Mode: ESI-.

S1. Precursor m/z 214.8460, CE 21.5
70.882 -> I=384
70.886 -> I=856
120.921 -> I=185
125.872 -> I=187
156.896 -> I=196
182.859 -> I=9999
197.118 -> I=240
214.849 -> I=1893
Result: Likely inorganic or metal-containing ion. A better scan would help confirm this. Estimated probability 0.78. The spectrum may be mixed. Retention 2043 s.

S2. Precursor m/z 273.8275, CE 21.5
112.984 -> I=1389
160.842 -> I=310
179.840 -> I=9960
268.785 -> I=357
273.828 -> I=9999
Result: Likely inorganic or metal-containing ion. A better scan would help confirm this. Estimated probability 0.78. Retention 2042 s.

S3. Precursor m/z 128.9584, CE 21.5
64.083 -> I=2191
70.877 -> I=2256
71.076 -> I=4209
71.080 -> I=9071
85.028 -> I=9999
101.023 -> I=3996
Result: Likely inorganic or metal-containing ion. A better scan would help confirm this. Estimated probability 0.78. The spectrum may be mixed. Retention 2042 s.

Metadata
Sample origin: Solanum lycopersicum
Acquired on: Thermo Q Exactive Plus Orbitrap
Preparation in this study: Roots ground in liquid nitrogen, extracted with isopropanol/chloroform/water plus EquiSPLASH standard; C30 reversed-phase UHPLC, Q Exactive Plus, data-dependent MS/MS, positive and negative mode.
Method: C30 reversed phase, negative mode
Treatment: control (no waterlogging)
Material: roots
Strain: Moneymaker
Extract: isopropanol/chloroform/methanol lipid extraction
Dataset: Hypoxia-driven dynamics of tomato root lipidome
